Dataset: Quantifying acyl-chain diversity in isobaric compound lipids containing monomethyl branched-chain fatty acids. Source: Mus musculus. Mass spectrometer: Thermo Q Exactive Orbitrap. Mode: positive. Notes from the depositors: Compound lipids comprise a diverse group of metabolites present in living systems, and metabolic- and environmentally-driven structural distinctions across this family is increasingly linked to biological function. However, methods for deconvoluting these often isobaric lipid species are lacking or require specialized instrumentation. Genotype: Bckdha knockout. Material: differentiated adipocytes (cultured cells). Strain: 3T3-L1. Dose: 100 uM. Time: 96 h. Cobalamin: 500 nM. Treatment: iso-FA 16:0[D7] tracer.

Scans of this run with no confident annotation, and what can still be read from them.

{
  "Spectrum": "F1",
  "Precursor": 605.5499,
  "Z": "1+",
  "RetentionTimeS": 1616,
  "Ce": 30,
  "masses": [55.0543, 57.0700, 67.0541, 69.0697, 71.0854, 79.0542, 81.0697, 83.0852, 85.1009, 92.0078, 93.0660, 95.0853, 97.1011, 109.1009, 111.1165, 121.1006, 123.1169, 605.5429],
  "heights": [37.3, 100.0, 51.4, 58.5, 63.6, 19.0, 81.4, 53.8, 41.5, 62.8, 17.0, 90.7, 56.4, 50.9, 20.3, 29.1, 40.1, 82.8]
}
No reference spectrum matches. Tentative formulas, best first: C39H73O4+ (81% of fragment height). If C39H73O4+: peaks explained: 123.1169 C9H15+, 121.1006 C9H13+, 111.1165 C8H15+, 109.1009 C8H13+, 97.1011 C7H13+, 95.0853 C7H11+, 85.1009 C6H13+, 83.0852 C6H11+, 81.0697 C6H9+, 79.0542 C6H7+, 71.0854 C5H11+, 69.0697 C5H9+, 67.0541 C5H7+, 57.0700 C4H9+, 55.0543 C4H7+.

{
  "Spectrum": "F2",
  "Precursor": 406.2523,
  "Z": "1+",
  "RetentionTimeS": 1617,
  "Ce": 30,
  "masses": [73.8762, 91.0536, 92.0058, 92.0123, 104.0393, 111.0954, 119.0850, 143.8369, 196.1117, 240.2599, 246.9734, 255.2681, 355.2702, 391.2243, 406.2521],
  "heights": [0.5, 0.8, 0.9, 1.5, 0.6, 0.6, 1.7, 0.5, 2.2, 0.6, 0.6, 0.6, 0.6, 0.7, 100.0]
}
The ion is C30H32N+. This scan alone may not settle the call.

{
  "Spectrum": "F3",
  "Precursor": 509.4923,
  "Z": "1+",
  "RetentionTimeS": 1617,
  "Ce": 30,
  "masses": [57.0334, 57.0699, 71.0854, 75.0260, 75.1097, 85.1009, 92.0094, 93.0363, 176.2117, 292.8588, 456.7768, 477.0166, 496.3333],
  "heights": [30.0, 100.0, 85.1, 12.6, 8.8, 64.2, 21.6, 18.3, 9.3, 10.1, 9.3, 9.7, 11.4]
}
Best ion formula, uncertain: C33H65O3+. (p = 0.80).
Peak assignments: 57.0334: C3H5O+; 57.0699: C4H9+; 71.0854: C5H11+; 85.1009: C6H13+

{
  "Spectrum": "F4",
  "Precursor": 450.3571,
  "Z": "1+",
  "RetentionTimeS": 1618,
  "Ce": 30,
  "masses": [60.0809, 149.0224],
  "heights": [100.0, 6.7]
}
The ion is C27H48NO4+. This scan alone may not settle the call. (p = 0.95).
Peak assignments: 60.0809: C3H10N+; 149.0224: C8H5O3+

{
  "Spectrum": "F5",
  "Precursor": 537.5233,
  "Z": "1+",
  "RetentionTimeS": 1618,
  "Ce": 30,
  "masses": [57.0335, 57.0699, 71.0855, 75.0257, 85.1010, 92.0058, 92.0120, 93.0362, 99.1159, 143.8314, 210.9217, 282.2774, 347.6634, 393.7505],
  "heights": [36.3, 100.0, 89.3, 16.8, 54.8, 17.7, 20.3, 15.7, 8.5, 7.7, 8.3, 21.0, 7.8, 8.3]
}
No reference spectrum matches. Tentative formulas, best first: C35H69O3+ (48% of fragment height). The first would be C35H68O3 as [M+H]+. If C35H69O3+: fragment formulas: 99.1159 C7H15+, 85.1010 C6H13+, 71.0855 C5H11+, 57.0699 C4H9+, 57.0335 C3H5O+.

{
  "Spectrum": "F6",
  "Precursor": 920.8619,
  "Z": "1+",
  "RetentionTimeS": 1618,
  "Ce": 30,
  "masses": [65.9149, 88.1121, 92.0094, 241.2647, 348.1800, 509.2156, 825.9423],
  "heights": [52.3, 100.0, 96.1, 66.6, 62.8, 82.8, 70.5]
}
Best ion formula, uncertain: C58H114NO6+. Much of the strong signal is not assigned to this ion.

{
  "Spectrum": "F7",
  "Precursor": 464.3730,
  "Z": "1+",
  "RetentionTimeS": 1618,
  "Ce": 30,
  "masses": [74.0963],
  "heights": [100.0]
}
Best ion formula, uncertain: C28H50NO4+. (p = 0.78).
Peak assignments: 74.0963: C4H12N+

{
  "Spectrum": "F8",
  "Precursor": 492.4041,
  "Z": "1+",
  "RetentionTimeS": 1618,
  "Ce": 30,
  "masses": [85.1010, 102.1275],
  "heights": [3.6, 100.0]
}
Best ion formula, uncertain: C30H54NO4+. (p = 0.81)

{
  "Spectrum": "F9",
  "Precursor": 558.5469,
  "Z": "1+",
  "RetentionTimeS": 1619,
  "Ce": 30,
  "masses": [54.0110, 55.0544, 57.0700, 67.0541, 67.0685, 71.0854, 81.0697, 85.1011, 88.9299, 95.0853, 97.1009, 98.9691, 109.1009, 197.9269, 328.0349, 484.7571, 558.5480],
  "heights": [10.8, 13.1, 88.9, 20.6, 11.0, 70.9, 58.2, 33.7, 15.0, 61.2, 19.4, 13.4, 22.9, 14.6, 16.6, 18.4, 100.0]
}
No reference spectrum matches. Tentative formulas, best first: C34H72NO4+ (68% of fragment height). Fragments with one fitting formula: 109.1009 C8H13+, 97.1009 C7H13+, 95.0853 C7H11+, 85.1011 C6H13+, 81.0697 C6H9+, 71.0854 C5H11+, 67.0541 C5H7+, 57.0700 C4H9+, 55.0544 C4H7+.

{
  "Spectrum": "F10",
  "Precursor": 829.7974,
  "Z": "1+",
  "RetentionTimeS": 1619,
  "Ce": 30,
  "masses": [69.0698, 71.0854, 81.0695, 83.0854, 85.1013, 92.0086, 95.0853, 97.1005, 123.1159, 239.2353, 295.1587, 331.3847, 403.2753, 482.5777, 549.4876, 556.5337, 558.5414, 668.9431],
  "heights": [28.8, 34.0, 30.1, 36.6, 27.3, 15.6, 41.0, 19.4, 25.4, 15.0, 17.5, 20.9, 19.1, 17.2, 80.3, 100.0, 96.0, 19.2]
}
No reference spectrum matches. No confident formula. Fragments with one fitting formula: 97.1005 C7H13+, 95.0853 C7H11+, 85.1013 C6H13+, 83.0854 C6H11+, 81.0695 C6H9+, 71.0854 C5H11+, 69.0698 C5H9+.

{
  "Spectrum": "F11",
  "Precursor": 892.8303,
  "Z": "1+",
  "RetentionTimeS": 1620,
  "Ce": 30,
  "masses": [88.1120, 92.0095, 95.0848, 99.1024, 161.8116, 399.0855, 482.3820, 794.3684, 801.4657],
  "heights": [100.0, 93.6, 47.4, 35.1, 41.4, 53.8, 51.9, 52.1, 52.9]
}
Best ion formula, uncertain: C56H110NO6+. (p = 0.59).
Peak assignments: 95.0848: C7H11+; 482.3820: C28H52NO5+

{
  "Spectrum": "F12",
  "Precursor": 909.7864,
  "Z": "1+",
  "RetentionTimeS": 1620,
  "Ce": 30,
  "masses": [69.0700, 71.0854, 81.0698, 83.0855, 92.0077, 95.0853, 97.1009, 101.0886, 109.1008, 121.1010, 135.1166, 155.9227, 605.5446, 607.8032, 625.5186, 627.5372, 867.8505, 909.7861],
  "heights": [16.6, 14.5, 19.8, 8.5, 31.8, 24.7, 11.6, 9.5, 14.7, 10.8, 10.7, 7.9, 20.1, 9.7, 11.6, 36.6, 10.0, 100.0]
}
The ion is C57H106NaO6+. Class: Glycerolipids. This ion alone may not settle the call. (p = 0.96).
Peak assignments: 69.0700: C5H9+; 71.0854: C5H11+; 81.0698: C6H9+; 83.0855: C6H11+; 95.0853: C7H11+; 97.1009: C7H13+; 109.1008: C8H13+; 121.1010: C9H13+; 135.1166: C10H15+; 605.5446: C37H74NaO4+; 909.7861: C57H106NaO6+ precursor

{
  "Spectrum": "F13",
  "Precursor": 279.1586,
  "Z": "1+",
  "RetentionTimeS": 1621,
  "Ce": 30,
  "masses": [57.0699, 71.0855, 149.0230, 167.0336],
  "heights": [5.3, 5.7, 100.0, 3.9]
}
Tentatively MEHP, CCCCC(CC)COC(=O)c1ccccc1C(=O)O (C16H22O4, [M+H]+). Class: Benzene and substituted derivatives. (p = 0.67).
Ranked candidates for C16H22O4 [M+H]+: MEHP, CCCCC(CC)COC(=O)c1ccccc1C(=O)O: 67%; Octyl hydrogen phthalate, CCCCCCCCOC(=O)c1ccccc1C(=O)O: 4%; none of these: 29%
Peak assignments: 57.0699: C4H9+; 71.0855: C5H11+; 149.0230: C8H5O3+

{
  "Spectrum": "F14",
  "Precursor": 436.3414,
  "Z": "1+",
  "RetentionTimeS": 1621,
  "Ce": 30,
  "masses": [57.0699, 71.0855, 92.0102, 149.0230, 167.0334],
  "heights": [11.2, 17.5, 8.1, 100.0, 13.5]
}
C26H46NO4+; most likely C26H42O4 as [M+NH4]+. No structure assigned. Class: Benzene and substituted derivatives. (p = 0.92).
Ranked candidates for C26H42O4 [M+NH4]+: Dinonyl phthalate, CCCCCCCCCOC(=O)c1ccccc1C(=O)OCCCCCCCCC: 11%; Octyl decyl phthalate, CCCCCCCCCCOC(=O)c1ccccc1C(=O)OCCCCCCCC: 5%; 1-O-heptyl 2-O-undecyl benzene-1,2-dicarboxylate, CCCCCCCCCCCOC(=O)c1ccccc1C(=O)OCCCCCCC: 4%; bis(2-ethylheptyl) benzene-1,2-dicarboxylate, CCCCCC(CC)COC(=O)c1ccccc1C(=O)OCC(CC)CCCCC: 3%; none of these: 77%
Peak assignments: 57.0699: C4H9+; 71.0855: C5H11+; 149.0230: C8H5O3+; 167.0334: C8H7O4+

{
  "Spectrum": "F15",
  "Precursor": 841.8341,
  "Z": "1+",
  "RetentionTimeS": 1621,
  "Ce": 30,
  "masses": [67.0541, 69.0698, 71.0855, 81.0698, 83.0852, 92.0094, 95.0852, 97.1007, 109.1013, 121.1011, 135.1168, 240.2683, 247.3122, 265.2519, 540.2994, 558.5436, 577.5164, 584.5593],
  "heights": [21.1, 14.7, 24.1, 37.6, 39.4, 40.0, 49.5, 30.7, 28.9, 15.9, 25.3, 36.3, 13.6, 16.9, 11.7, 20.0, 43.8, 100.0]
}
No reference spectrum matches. No confident formula. Fragments with one fitting formula: 135.1168 C10H15+, 121.1011 C9H13+, 109.1013 C8H13+, 97.1007 C7H13+, 95.0852 C7H11+, 83.0852 C6H11+, 81.0698 C6H9+, 71.0855 C5H11+, 69.0698 C5H9+, 67.0541 C5H7+.

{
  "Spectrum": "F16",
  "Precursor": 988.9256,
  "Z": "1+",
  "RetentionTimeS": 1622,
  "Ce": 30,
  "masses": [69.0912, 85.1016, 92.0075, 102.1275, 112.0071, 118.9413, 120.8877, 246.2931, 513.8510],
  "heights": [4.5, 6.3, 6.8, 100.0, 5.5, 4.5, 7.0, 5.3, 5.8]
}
Best ion formula, uncertain: C63H122NO6+. This scan alone may not settle the call. (p = 0.80).
Peak assignments: 85.1016: C6H13+

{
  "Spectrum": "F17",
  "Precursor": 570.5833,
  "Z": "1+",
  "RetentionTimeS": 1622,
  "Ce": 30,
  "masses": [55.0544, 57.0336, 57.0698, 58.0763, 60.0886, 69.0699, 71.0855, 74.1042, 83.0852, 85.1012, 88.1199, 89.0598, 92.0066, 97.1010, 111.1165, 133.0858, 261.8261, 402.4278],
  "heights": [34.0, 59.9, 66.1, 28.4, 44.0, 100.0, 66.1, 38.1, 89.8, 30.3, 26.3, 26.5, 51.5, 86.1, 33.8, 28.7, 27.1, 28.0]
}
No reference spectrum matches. No confident formula. Fragments with one fitting formula: 133.0858 C6H13O3+, 111.1165 C8H15+, 97.1010 C7H13+, 89.0598 C4H9O2+, 85.1012 C6H13+, 83.0852 C6H11+, 71.0855 C5H11+, 69.0699 C5H9+, 57.0698 C4H9+, 57.0336 C3H5O+, 55.0544 C4H7+. Often a marker: 133.0858 (polyethylene glycol unit), 89.0598 (polyethylene glycol unit); isomers are possible.

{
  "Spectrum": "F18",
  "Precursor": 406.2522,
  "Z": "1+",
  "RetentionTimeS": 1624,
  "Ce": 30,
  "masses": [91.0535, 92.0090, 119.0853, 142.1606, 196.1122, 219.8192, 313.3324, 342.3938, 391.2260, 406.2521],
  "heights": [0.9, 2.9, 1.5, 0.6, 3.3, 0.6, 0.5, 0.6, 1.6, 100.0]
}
Tentatively diAMS, CC(C)(c1ccccc1)c1ccc(Nc2ccc(C(C)(C)c3ccccc3)cc2)cc1 (C30H31N, [M+H]+).

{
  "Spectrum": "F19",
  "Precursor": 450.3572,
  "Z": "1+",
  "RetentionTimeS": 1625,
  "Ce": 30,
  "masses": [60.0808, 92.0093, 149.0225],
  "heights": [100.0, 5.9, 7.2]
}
The ion is C27H48NO4+. This scan alone may not settle the call. (p = 0.95).
Peak assignments: 60.0808: C3H10N+; 149.0225: C8H5O3+

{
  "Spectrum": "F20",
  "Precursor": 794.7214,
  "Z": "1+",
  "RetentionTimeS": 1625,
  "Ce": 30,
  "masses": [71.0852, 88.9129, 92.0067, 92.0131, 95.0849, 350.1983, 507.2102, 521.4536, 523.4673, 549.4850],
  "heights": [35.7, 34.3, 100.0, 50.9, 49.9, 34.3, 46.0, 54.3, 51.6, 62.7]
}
The ion is C49H96NO6+.

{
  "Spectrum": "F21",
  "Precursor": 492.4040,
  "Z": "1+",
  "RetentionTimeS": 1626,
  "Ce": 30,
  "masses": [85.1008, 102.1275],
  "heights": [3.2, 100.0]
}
Best ion formula, uncertain: C30H54NO4+. (p = 0.81)

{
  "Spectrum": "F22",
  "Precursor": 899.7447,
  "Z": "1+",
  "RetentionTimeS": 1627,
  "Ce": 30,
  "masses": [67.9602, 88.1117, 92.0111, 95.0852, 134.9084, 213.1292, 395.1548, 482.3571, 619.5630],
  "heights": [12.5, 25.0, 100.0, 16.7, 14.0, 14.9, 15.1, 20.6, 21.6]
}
Best ion formula, uncertain: C55H104KO6+.
Peak assignments: 95.0852: C7H11+; 619.5630: C40H75O4+

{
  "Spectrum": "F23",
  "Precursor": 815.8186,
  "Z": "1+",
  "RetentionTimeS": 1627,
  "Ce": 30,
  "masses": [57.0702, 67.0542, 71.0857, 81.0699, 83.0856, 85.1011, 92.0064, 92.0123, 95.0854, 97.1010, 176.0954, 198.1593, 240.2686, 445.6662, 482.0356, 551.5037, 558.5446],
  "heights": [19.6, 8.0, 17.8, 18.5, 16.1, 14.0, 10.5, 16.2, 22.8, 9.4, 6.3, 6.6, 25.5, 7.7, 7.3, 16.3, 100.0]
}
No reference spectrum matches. No confident formula. Fragments with one fitting formula: 97.1010 C7H13+, 95.0854 C7H11+, 85.1011 C6H13+, 83.0856 C6H11+, 81.0699 C6H9+, 71.0857 C5H11+, 67.0542 C5H7+, 57.0702 C4H9+.

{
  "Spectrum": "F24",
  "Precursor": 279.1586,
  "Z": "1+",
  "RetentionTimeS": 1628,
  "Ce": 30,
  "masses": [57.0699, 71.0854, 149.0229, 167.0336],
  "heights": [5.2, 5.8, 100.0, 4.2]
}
Tentatively MEHP, CCCCC(CC)COC(=O)c1ccccc1C(=O)O (C16H22O4, [M+H]+). Class: Benzene and substituted derivatives. (p = 0.67).
Ranked candidates for C16H22O4 [M+H]+: MEHP, CCCCC(CC)COC(=O)c1ccccc1C(=O)O: 67%; Octyl hydrogen phthalate, CCCCCCCCOC(=O)c1ccccc1C(=O)O: 4%; none of these: 29%
Peak assignments: 57.0699: C4H9+; 71.0854: C5H11+; 149.0229: C8H5O3+; 167.0336: C8H7O4+

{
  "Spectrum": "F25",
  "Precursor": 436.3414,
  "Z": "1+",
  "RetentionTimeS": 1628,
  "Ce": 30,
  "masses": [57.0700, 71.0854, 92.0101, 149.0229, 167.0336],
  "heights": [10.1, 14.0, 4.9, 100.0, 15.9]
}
C26H46NO4+; most likely C26H42O4 as [M+NH4]+. No structure assigned. Class: Benzene and substituted derivatives. (p = 0.92).
Ranked candidates for C26H42O4 [M+NH4]+: Dinonyl phthalate, CCCCCCCCCOC(=O)c1ccccc1C(=O)OCCCCCCCCC: 11%; Octyl decyl phthalate, CCCCCCCCCCOC(=O)c1ccccc1C(=O)OCCCCCCCC: 5%; 1-O-heptyl 2-O-undecyl benzene-1,2-dicarboxylate, CCCCCCCCCCCOC(=O)c1ccccc1C(=O)OCCCCCCC: 4%; bis(2-ethylheptyl) benzene-1,2-dicarboxylate, CCCCCC(CC)COC(=O)c1ccccc1C(=O)OCC(CC)CCCCC: 3%; none of these: 77%
Peak assignments: 57.0700: C4H9+; 71.0854: C5H11+; 149.0229: C8H5O3+; 167.0336: C8H7O4+
